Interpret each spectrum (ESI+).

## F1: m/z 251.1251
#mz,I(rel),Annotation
95.0492,344,C6H7O+
105.0700,115,C8H9+
111.0053,427,C3H4NaO3+
119.0856,120,C9H11+
123.0805,140,C8H11O+
135.0806,133,C9H11O+
145.1016,174,C11H13+
149.0964,172,C10H13O+
153.0706,135,
163.1096,1994,C9H16NaO+ loss of C3H4O3
173.0959,135,C12H13O+ loss of H7NaO3
187.1118,156,
189.1255,555,C11H18NaO+ loss of CH2O3
191.0685,170,C9H12NaO3+ loss of C3H8O
191.1064,179,C12H15O2+ loss of H5NaO2
205.1205,1297,C11H18NaO2+ loss of CH2O2
233.1154,1193,C12H18NaO3+ loss of H2O
251.1256,9999,precursor
Interpretation: C12H20NaO4+; most likely C12H20O4 as [M+Na]+. No structure assigned. (p = 0.80). tR 312 s.

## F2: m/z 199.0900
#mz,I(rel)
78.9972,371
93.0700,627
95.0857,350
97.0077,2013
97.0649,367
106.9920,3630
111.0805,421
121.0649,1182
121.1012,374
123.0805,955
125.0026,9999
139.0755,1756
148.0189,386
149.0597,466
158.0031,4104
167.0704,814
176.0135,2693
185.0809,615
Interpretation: Low-mass fragments fit 123.0805 C8H11O+, 121.0649 C8H9O+, 93.0700 C7H9+. tR 314 s.

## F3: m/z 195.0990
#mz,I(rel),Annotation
89.0599,615,C4H9O2+
93.0699,1061,C7H9+
107.0857,1594,C8H11+ loss of CH5NaO3
109.0648,687,C7H9O+ loss of C2H7NaO2
111.0441,619,C6H7O2+ loss of C3H9NaO
121.1013,1515,C9H13+ loss of H3NaO3
131.0858,658,
135.0804,1449,C9H11O+ loss of H5NaO2
135.1167,844,
136.0473,806,
137.0961,862,C9H13O+ loss of H3NaO2
149.0963,2063,
153.0910,939,C9H13O2+ loss of H3NaO
166.9712,792,
167.1067,1064,
177.0912,1628,
177.1279,649,
195.1000,9999,precursor
Interpretation: Tentative composition C9H16NaO3+. (p = 0.59). tR 314 s.

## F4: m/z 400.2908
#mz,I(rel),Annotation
75.0443,820,C3H7O2+
89.0598,9999,C4H9O2+
101.0599,1601,C5H9O2+
103.0754,6591,C5H11O2+
115.0754,898,C6H11O2+
117.0912,1603,C6H13O2+
133.0860,4787,C6H13O3+
147.1017,5746,C7H15O3+
161.1172,1498,C8H17O3+
175.1333,614,C9H19O3+
191.1278,1671,C9H19O4+
205.1435,1340,C10H21O4+
301.1424,419,
319.1186,659,
319.1552,784,
347.1508,803,
365.1608,765,
383.2643,1854,C18H39O8+ loss of NH3
Interpretation: C18H42NO8+; most likely C18H38O8 as [M+NH4]+. No structure assigned. (p = 0.84). tR 315 s.

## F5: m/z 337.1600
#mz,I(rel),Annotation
97.0649,331,C6H9O+
145.1013,338,C11H13+
171.1171,409,C13H15+
185.1320,339,C14H17+
193.0840,1592,C9H14NaO3+
231.1369,479,
245.1168,355,C15H17O3+ loss of CH9NaO3
249.1464,1800,C13H22NaO3+ loss of C3H4O3
255.1382,366,
273.1123,334,
273.1482,467,
279.1206,422,C13H20NaO5+ loss of C3H6O
291.1222,505,
291.1584,360,
301.1428,441,
319.1168,575,
319.1531,1092,C16H24NaO5+ loss of H2O
337.1626,9999,precursor
Interpretation: Tentative composition C16H26NaO6+. (p = 0.74). tR 315 s.

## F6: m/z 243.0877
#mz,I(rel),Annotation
97.0649,100,
119.0857,97,C9H11+
123.0803,84,
137.0961,215,
139.0754,767,
147.0805,202,C10H11O+ loss of C2N4O
159.0234,143,
172.0871,1545,C10H10N3+ loss of C2HNO2
174.1027,127,
175.0754,139,
177.0339,197,
179.1069,211,
197.1172,100,
198.0660,190,C11H8N3O+ loss of CH3NO
200.0820,257,C11H10N3O+ loss of HNCO
216.0771,1465,C11H10N3O2+ loss of HCN
218.0926,144,
243.0877,9999,precursor
Interpretation: [M+H]+ of C12H10N4O2, probably lumichrome, Cc1cc2nc3[nH]c(=O)[nH]c(=O)c3nc2cc1C. (p = 0.74). tR 316 s.
Ranked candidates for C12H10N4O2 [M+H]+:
- lumichrome, Cc1cc2nc3[nH]c(=O)[nH]c(=O)c3nc2cc1C 0.74
- 8,9-dimethyl-1H-pyrimido[5,4-c]cinnoline-2,4-dione, Cc1cc2nnc3c(=O)[nH]c(=O)[nH]c3c2cc1C 0.05
- other 0.21

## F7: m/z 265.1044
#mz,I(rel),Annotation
89.0599,709,C4H9O2+
121.0651,757,C8H9O+
133.0861,1191,C6H13O3+
133.1011,538,C10H13+
145.1013,696,C11H13+
149.0962,545,C10H13O+
159.1169,754,
177.0912,673,C11H13O2+ loss of CH5NaO3
187.1118,587,
201.1269,763,
205.1055,1930,
205.1230,776,
207.1005,1024,
219.0998,5441,C11H16NaO3+ loss of CH2O2
219.1367,1342,
247.0948,772,C12H16NaO4+ loss of H2O
247.1328,1366,
265.1050,9999,precursor
Interpretation: Tentative composition C12H18NaO5+. (p = 0.59). tR 317 s.

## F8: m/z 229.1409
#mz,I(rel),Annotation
81.0701,644,C6H9+
83.0857,620,C6H11+
85.0649,1250,C5H9O+
95.0856,469,C7H11+
107.0856,2614,C8H11+
109.0649,2695,C7H9O+
123.0806,754,C8H11O+
123.1169,3076,C9H15+
125.0962,1101,C8H13O+
135.0805,4733,
143.1068,710,C8H15O2+ loss of C2H7NaO2
147.1170,861,
165.1277,1416,
175.1120,1975,
183.1382,855,
193.1225,3027,
211.1332,453,
229.1414,9999,precursor
Interpretation: C10H22NaO4+; most likely C10H22O4 as [M+Na]+. No structure assigned. Another ion of the same compound would help confirm this. (p = 0.78). tR 317 s.

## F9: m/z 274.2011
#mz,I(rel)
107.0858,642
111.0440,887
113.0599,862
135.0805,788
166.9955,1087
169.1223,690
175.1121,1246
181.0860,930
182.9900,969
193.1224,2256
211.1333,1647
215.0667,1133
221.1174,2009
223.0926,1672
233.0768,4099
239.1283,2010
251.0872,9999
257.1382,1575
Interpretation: Tentative composition C14H28NO4+. This scan alone may not settle the call. Some main peaks are unassigned, so the spectrum may be mixed. tR 317 s.

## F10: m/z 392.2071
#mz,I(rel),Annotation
85.0647,319,C5H9O+
91.0550,199,C7H7+
95.0494,340,C6H7O+
97.0650,257,C6H9O+
99.0441,254,C5H7O2+
109.0649,214,C7H9O+
123.0805,352,C8H11O+
139.0754,209,C8H11O2+
149.0235,2444,C8H5O3+
150.0271,1214,
237.0992,625,C12H15NO4+•
332.1854,989,C19H26NO4+ loss of C2H4O2
341.1346,203,
356.1517,263,
360.2185,311,
374.1595,698,
374.2311,354,
392.2062,9999,precursor
Interpretation: Tentative composition C21H30NO6+. (p = 0.70). tR 320 s.
Ranked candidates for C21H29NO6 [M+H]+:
- CC(C)C(=O)OCC(C)(C)CC(=O)N(C)C(C)C(=O)c1ccc2c(c1)OCO2 0.12
- other 0.88

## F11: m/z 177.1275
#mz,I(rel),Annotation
91.0544,874,C7H7+ loss of C5H10O
93.0702,791,C7H9+ loss of C5H8O
103.0391,611,
117.0699,541,C9H9+ loss of C3H8O
119.0857,576,C9H11+ loss of C3H6O
121.0646,728,C8H9O+ loss of C4H8
125.0025,1006,
128.9507,908,
131.0856,1874,C10H11+ loss of C2H6O
135.0809,493,C9H11O+ loss of C3H6
146.9613,1014,
149.0235,547,
149.0600,3208,
149.0963,1348,C10H13O+ loss of C2H4
153.9563,563,
159.0807,746,
159.1170,2438,C12H15+ loss of H2O
177.1275,9999,precursor
Interpretation: Composition C12H17O+; not identified further. (p = 1.00). tR 321 s.

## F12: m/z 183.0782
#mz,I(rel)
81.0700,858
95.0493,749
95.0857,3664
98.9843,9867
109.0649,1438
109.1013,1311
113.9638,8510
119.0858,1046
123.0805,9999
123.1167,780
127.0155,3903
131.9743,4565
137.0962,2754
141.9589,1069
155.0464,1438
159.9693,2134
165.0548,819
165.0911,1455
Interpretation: Composition C6H16O4P+; not identified further. Some main peaks are unassigned, so the spectrum may be mixed. tR 321 s.

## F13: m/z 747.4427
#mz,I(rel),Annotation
93.0701,813,C7H9+
95.0493,1369,C6H7O+
107.0858,2885,C8H11+
109.0649,746,C7H9O+
109.1015,1676,C8H13+
110.0965,7074,C7H12N+
112.0755,1330,C6H10NO+
121.0649,805,C8H9O+
124.1122,743,C8H14N+
133.1012,793,C10H13+
135.0806,8349,C9H11O+
159.1172,1443,C12H15+
172.0966,2096,C8H14NO3+
675.4005,4162,C40H55N2O7+ loss of H8O4
693.4121,7734,C40H57N2O8+ loss of 3 H2O
711.4212,8163,C40H59N2O9+ loss of 2 H2O
729.4323,9999,C40H61N2O10+ loss of H2O
747.4457,4987,precursor
Interpretation: C40H63N2O11+; most likely C40H62N2O11 as [M+H]+. No structure assigned. (p = 0.77). tR 323 s.

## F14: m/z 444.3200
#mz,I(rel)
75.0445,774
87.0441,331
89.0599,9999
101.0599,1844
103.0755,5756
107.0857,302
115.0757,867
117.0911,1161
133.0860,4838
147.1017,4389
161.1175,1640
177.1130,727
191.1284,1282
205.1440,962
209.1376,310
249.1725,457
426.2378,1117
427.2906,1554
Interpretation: Low-mass fragments fit 161.1175 C8H17O3+, 147.1017 C7H15O3+, 133.0860 C6H13O3+, 117.0911 C6H13O2+, 115.0757 C6H11O2+, 103.0755 C5H11O2+, 101.0599 C5H9O2+, 89.0599 C4H9O2+, 75.0445 C3H7O2+. Often a marker: 133.0860 (polyethylene glycol unit), 89.0599 (polyethylene glycol unit); isomers are possible. tR 324 s.

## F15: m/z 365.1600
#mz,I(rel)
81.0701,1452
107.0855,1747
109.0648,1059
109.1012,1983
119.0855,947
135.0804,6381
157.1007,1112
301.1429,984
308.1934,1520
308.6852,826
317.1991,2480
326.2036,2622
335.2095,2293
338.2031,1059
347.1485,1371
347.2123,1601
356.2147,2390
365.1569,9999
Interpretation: Losses from the precursor: H2O to 347.1485. Low-mass fragments fit 157.1007 C12H13+, 135.0804 C9H11O+, 119.0855 C9H11+, 109.1012 C8H13+, 109.0648 C7H9O+, 107.0855 C8H11+, 81.0701 C6H9+. tR 324 s.

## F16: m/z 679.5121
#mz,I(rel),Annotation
83.0857,211,C6H11+
100.1121,2274,C6H14N+
128.0707,356,C6H10NO2+
139.0866,319,C7H11N2O+
182.1542,786,C11H20NO+
209.1651,2529,C12H21N2O+
210.1491,2778,C12H20NO2+
226.1917,512,C12H24N3O+
227.1757,212,C12H23N2O2+
228.1596,337,C12H22NO3+
309.2531,232,C18H33N2O2+
326.2802,564,C18H36N3O2+
336.2281,615,C18H30N3O3+
435.3332,475,C24H43N4O3+
452.3607,432,C24H46N5O3+
552.4484,225,C30H58N5O4+
661.5018,1523,C36H65N6O5+ loss of H2O
679.5124,9999,precursor
Interpretation: Tentatively O=C1CCCCC(=O)NCCCCCCNC(=O)CCCCC(=O)NCCCCCCNC(=O)CCCCC(=O)NCCCCCCN1 or a related isomer (C36H66N6O6, [M+H]+). (p = 0.51). tR 324 s.
Ranked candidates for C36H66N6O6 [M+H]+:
- O=C1CCCCC(=O)NCCCCCCNC(=O)CCCCC(=O)NCCCCCCNC(=O)CCCCC(=O)NCCCCCCN1 0.35
- other 0.65

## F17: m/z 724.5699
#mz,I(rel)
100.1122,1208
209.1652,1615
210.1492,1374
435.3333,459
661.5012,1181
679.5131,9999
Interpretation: Losses from the precursor: C2H7N to 679.5131. Low-mass fragments fit 100.1122 C6H14N+. tR 325 s.

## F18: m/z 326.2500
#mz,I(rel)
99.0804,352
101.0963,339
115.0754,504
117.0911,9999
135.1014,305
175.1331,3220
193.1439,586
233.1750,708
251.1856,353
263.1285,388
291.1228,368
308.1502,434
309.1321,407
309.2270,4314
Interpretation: Low-mass fragments fit 117.0911 C6H13O2+, 115.0754 C6H11O2+. tR 327 s.

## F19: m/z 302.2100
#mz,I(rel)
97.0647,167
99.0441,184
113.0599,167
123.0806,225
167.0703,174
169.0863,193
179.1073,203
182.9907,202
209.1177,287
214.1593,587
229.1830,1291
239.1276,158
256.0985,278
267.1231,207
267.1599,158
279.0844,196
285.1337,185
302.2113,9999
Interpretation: Low-mass fragments fit 123.0806 C8H11O+, 113.0599 C6H9O2+, 99.0441 C5H7O2+, 97.0647 C6H9O+. tR 328 s.

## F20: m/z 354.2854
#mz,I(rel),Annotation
87.0442,571,C4H7O2+
89.0600,1861,C4H9O2+
115.0753,893,C6H11O2+
117.0547,2213,C5H9O3+
117.0911,9999,C6H13O2+
133.0861,1014,C6H13O3+
175.1331,3435,C9H19O3+
193.1437,1095,C9H21O4+
273.1488,410,
276.1282,395,
277.1438,390,
301.1423,409,
308.1537,490,
309.2266,6723,C15H33O6+ loss of C2H7N
319.1545,1023,
336.1462,832,
336.1839,503,
337.1646,406,
Interpretation: Tentative composition C17H40NO6+. (p = 0.59). tR 328 s.

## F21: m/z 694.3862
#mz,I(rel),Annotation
87.0442,3078,C4H7O2+
89.0598,2241,C4H9O2+
103.0391,6098,C4H7O3+
117.0547,9999,C5H9O3+
131.0700,344,
133.0859,1141,C6H13O3+
147.0653,926,C6H11O4+
161.0810,1139,C7H13O4+
Interpretation: [M+NH4]+ of C29H56O17; best candidate, uncertain: COC(=O)COCCOCCOCCOCCOCCOCCOCCOCCOCCOCCOCCOCCOCC(=O)O. Class: Carboxylic acids and derivatives. (p = 0.62). tR 329 s.
Ranked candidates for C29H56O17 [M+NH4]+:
- COC(=O)COCCOCCOCCOCCOCCOCCOCCOCCOCCOCCOCCOCCOCC(=O)O 0.62
- other 0.38

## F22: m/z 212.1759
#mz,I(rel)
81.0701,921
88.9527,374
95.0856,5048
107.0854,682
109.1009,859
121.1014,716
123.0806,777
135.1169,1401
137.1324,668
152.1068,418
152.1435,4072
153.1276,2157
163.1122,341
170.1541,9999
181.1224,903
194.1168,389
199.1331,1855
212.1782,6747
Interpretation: Low-mass fragments fit 170.1541 C10H20NO+, 153.1276 C10H17O+, 152.1435 C10H18N+, 137.1324 C10H17+, 135.1169 C10H15+, 123.0806 C8H11O+, 121.1014 C9H13+, 109.1009 C8H13+, 107.0854 C8H11+, 95.0856 C7H11+, 81.0701 C6H9+. Ranked ion formulas (unconfirmed): C11H22N3O+, score 0.47. tR 329 s.

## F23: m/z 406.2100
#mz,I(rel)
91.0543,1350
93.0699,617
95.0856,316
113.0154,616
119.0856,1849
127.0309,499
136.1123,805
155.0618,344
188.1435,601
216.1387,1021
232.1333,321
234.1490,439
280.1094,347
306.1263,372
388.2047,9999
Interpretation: Low-mass fragments fit 136.1123 C9H14N+, 119.0856 C9H11+, 93.0699 C7H9+, 91.0543 C7H7+. tR 330 s.

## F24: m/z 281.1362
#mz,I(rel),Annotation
109.0650,1500,C7H9O+
111.0442,1136,C6H7O2+
123.0804,1876,C8H11O+
151.0756,1058,C9H11O2+
161.0964,1010,C11H13O+
165.0898,933,C8H14NaO2+
175.1121,1693,C12H15O+
193.0837,865,C9H14NaO3+ loss of C4H8O2
193.1223,1178,C12H17O2+ loss of CH5NaO3
203.1069,1251,C13H15O2+ loss of H7NaO3
217.1230,1891,
219.1366,1372,C12H20NaO2+ loss of CH2O3
221.1165,892,C13H17O3+ loss of H5NaO2
223.1311,2084,C11H20NaO3+ loss of C2H2O2
235.1315,5043,C12H20NaO3+ loss of CH2O2
245.1171,1088,
263.1270,3130,
281.1364,9999,precursor
Interpretation: Tentative composition C13H22NaO5+. The call may need more than this one scan. (p = 0.55). tR 331 s.

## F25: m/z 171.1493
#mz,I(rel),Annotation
83.0857,1333,C6H11+ loss of C3H8N2O
89.0711,7470,C3H9N2O+ loss of C6H10
97.0077,1180,
111.0805,235,
120.0237,594,
125.0963,399,C8H13O+ loss of CH6N2
130.0080,662,
148.0186,1289,
171.1494,9999,precursor
Interpretation: C9H19N2O+; most likely C9H18N2O as [M+H]+. No structure assigned. This scan alone may not settle the call. (p = 0.90). tR 332 s.

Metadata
Organism: Pseudo-nitzschia multiseries
Mass spectrometer: Q-Exactive
Material: culture dissolved organic matter
Extract: filtered (DOM)
Study: Pseudonitzschia Metabolomes
